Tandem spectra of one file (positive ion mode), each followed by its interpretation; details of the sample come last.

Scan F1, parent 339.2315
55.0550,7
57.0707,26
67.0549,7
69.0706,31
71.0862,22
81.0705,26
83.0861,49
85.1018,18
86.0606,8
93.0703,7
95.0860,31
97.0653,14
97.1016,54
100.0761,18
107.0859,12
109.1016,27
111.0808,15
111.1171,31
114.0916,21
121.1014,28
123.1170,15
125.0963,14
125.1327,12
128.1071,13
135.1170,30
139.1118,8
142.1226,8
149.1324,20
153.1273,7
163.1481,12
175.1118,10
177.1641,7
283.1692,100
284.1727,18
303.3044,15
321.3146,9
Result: Losses from the precursor: C4H8 to 283.1692. Low-mass fragments fit 163.1481 C12H19+, 149.1324 C11H17+, 135.1170 C10H15+, 125.1327 C9H17+, 121.1014 C9H13+, 114.0916 C6H12NO+, 111.1171 C8H15+, 111.0808 C7H11O+, 109.1016 C8H13+, 107.0859 C8H11+, 100.0761 C5H10NO+, 97.1016 C7H13+, 97.0653 C6H9O+, 95.0860 C7H11+, 93.0703 C7H9+, 86.0606 C4H8NO+, 85.1018 C6H13+, 83.0861 C6H11+, 81.0705 C6H9+, 71.0862 C5H11+, 69.0706 C5H9+, 67.0549 C5H7+, 57.0707 C4H9+, 55.0550 C4H7+. Elutes at 3.0 min.

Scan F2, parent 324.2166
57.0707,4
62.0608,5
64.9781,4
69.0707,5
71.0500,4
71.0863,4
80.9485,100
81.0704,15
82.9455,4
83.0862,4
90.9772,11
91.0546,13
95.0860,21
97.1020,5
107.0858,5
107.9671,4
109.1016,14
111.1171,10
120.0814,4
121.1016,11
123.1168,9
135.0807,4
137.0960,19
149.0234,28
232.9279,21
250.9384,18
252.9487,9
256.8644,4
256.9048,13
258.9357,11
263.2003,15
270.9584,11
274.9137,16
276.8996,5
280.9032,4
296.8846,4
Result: Best ion formula, uncertain: C18H30NO4+. Some main peaks are unassigned, so the spectrum may be mixed. Elutes at 3.0 min.

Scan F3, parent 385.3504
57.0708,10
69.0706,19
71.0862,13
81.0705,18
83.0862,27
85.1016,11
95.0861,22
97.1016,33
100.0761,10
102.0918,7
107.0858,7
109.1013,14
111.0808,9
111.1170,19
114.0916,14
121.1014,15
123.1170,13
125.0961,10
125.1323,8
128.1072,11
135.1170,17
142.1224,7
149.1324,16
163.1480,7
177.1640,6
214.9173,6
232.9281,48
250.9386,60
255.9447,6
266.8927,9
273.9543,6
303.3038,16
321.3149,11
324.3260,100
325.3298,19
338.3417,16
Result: Ion formula C23H46NO3+; adduct and structure open. What was isolated is the M+1 isotope of that ion. Confidence 0.96. Elutes at 3.0 min.

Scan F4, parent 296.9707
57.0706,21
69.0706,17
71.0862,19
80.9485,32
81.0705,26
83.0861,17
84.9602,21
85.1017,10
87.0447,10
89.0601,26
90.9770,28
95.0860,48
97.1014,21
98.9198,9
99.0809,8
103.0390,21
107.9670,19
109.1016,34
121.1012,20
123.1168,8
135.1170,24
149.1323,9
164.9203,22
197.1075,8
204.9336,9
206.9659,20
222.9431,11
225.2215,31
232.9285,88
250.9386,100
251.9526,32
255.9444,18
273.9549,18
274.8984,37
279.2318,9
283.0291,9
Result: Low-mass fragments fit 95.0860 C7H11+, 89.0601 C4H9O2+, 87.0447 C4H7O2+, 85.1017 C6H13+, 83.0861 C6H11+, 81.0705 C6H9+, 71.0862 C5H11+, 69.0706 C5H9+, 57.0706 C4H9+. Often a marker: 89.0601 (polyethylene glycol unit); isomers are possible. Elutes at 3.0 min.

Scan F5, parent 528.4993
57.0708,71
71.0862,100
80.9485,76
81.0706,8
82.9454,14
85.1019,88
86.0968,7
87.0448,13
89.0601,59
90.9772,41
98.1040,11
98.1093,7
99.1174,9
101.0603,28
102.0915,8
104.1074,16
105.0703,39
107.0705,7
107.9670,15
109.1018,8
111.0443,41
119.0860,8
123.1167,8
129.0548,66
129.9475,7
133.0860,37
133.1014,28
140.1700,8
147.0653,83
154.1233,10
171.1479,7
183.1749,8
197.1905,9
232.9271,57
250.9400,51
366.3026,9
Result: Best ion formula, uncertain: C32H66NO4+. Another ion of the same compound would help confirm this. Confidence 0.86. Elutes at 3.1 min.
Peak formulas, by exact mass: m/z 57.0708 C4H9+; m/z 71.0862 C5H11+; m/z 81.0706 C6H9+; m/z 85.1019 C6H13+; m/z 87.0448 C4H7O2+; m/z 99.1174 C7H15+; m/z 101.0603 C5H9O2+; m/z 105.0703 C8H9+; m/z 107.0705 C4H11O3+; m/z 109.1018 C8H13+; m/z 111.0443 C6H7O2+; m/z 119.0860 C9H11+; m/z 129.0548 C6H9O3+; m/z 133.1014 C10H13+; m/z 147.0653 C6H11O4+; m/z 154.1233 C9H16NO+; m/z 183.1749 C12H23O+; m/z 197.1905 C13H25O+

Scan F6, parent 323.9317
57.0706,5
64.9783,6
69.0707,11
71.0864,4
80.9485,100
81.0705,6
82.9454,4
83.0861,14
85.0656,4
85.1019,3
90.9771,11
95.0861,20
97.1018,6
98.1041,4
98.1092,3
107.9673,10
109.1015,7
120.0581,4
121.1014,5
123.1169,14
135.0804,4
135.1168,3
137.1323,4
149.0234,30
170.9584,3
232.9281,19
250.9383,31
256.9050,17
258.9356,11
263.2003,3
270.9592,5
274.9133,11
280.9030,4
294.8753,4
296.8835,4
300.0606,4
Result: Reads as inorganic or metal-containing ion. This scan alone may not settle the call. Confidence 0.78. Elutes at 3.1 min.

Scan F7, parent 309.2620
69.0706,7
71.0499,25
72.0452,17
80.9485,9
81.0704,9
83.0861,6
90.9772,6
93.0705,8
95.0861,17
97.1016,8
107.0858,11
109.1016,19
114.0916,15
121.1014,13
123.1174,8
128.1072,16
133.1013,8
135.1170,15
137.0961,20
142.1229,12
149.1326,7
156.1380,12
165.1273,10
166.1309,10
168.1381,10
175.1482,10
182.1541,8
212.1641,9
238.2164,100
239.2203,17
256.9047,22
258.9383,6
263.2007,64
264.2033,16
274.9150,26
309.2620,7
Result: Best ion formula, uncertain: C19H34NO2+. What was isolated is the M+1 isotope of that ion. Confidence 0.85. Elutes at 3.1 min.

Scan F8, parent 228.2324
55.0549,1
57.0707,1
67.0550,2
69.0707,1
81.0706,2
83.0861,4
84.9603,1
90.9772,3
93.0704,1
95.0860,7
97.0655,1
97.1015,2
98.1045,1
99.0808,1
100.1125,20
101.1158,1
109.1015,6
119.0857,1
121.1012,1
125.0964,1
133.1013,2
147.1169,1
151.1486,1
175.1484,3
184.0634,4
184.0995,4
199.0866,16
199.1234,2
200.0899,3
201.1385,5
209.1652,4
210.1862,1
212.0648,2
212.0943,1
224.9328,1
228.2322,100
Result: Best ion formula, uncertain: C14H30NO+. The call may need more than this one scan. Elutes at 3.1 min.

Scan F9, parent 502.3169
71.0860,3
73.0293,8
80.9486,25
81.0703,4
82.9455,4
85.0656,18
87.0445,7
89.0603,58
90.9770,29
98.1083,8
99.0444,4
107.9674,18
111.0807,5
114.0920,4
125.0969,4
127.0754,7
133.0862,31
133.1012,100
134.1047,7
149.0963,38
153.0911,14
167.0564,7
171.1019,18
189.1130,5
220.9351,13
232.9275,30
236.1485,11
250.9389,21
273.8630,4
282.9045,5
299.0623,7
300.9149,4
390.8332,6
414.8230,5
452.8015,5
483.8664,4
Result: [M+NH4]+ of C29H40O6, probably CCCc1ccc(C2OC(C(O)CO)C3OC(c4ccc(CCC)cc4)OC(CCC)C3O2)cc1. Confidence 0.85. Elutes at 3.1 min.
Chance of each structure for C29H40O6 [M+NH4]+: CCCc1ccc(C2OC(C(O)CO)C3OC(c4ccc(CCC)cc4)OC(CCC)C3O2)cc1, p=85%; not listed, p=15%
Peak formulas, by exact mass: m/z 73.0293 C3H5O2+; m/z 85.0656 C5H9O+; m/z 87.0445 C4H7O2+; m/z 99.0444 C5H7O2+; m/z 111.0807 C7H11O+; m/z 125.0969 C8H13O+; m/z 127.0754 C7H11O2+; m/z 133.1012 C10H13+; m/z 149.0963 C10H13O+; m/z 153.0911 C9H13O2+; m/z 167.0564 C5H11O6+; m/z 171.1019 C9H15O3+; m/z 189.1130 C9H17O4+

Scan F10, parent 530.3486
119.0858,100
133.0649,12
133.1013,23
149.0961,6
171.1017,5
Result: Ranked ion formulas (unconfirmed): C31H48NO6+, score 0.63. Assuming C31H48NO6+: peaks explained: 171.1017 C9H15O3+, 149.0961 C10H13O+, 133.1013 C10H13+, 133.0649 C9H9O+, 119.0858 C9H11+. Elutes at 3.1 min.

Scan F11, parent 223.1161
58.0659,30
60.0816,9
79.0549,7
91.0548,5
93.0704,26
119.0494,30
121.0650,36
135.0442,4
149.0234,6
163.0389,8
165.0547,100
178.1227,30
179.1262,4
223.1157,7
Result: Best ion formula, uncertain: C12H16NO3+. What was isolated is the M+1 isotope of that ion. Confidence 0.88. Elutes at 3.2 min.

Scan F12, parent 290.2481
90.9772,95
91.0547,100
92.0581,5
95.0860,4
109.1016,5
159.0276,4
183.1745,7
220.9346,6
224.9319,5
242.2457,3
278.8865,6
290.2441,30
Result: Best ion formula, uncertain: C19H32NO+. Confidence 0.57. Elutes at 3.2 min.
Peak formulas, by exact mass: m/z 91.0547 C7H7+ (C12H25NO lost); m/z 95.0860 C7H11+ (C12H21NO lost); m/z 109.1016 C8H13+ (C11H19NO lost); m/z 183.1745 C12H23O+ (C7H9N lost)

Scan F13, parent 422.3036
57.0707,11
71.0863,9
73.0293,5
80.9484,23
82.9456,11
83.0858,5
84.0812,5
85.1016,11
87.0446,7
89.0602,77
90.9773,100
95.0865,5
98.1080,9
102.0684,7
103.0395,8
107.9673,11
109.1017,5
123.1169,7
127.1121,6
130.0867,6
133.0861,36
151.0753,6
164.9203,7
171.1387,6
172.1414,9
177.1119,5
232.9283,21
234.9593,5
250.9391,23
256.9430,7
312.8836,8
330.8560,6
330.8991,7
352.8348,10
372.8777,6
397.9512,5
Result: Best ion formula, uncertain: C23H45KNO3+. Another ion of the same compound would help confirm this. Some main peaks are unassigned, so the spectrum may be mixed. Elutes at 3.2 min.

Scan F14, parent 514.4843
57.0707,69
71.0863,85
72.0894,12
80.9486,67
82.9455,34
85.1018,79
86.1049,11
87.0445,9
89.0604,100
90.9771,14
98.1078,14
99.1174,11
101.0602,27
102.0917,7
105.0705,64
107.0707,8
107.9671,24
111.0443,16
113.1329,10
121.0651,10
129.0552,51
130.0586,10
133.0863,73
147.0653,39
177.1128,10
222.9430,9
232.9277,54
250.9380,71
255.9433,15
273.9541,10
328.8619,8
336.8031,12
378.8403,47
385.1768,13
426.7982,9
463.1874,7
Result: Low-mass fragments fit 133.0863 C6H13O3+, 129.0552 C6H9O3+, 121.0651 C8H9O+, 113.1329 C8H17+, 111.0443 C6H7O2+, 107.0707 C4H11O3+, 105.0705 C8H9+, 102.0917 C5H12NO+, 101.0602 C5H9O2+, 99.1174 C7H15+, 89.0604 C4H9O2+, 87.0445 C4H7O2+, 85.1018 C6H13+, 71.0863 C5H11+, 57.0707 C4H9+. Often a marker: 133.0863 (polyethylene glycol unit), 89.0604 (polyethylene glycol unit); isomers are possible. Elutes at 3.2 min.

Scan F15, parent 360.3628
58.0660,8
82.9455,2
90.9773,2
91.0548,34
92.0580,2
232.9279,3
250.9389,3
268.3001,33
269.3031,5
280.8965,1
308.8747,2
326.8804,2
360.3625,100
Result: Cetalkonium, CCCCCCCCCCCCCCCC[N+](C)(C)Cc1ccccc1 or a close isomer (C25H46N, [M]+). Likely class: Benzene and substituted derivatives. This scan alone may not settle the call. Confidence 0.90. Elutes at 3.2 min.
Chance of each structure for C25H46N [M]+: Cetalkonium, CCCCCCCCCCCCCCCC[N+](C)(C)Cc1ccccc1, p=90%; not listed, p=10%
Peak formulas, by exact mass: m/z 58.0660 C3H8N+; m/z 91.0548 C7H7+; m/z 268.3001 C18H38N+ (C7H8 lost); m/z 360.3625 C25H46N+ precursor

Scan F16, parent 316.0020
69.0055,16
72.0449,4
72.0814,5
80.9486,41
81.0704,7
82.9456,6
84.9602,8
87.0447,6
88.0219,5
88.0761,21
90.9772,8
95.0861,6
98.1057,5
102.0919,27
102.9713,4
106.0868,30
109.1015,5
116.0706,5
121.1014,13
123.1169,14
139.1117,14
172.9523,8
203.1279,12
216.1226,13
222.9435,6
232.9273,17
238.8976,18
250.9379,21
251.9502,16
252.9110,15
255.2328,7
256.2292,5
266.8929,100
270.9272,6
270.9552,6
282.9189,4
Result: Low-mass fragments fit 109.1015 C8H13+, 106.0868 C4H12NO2+, 102.0919 C5H12NO+, 95.0861 C7H11+, 88.0761 C4H10NO+, 87.0447 C4H7O2+, 81.0704 C6H9+. Elutes at 3.2 min.

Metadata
Organism or sample type: Mus musculus
MS platform: Q Exactive Plus
Run details: strain: Neuro-2a; dose: 0; treatment: untreated control; material: cells
Study: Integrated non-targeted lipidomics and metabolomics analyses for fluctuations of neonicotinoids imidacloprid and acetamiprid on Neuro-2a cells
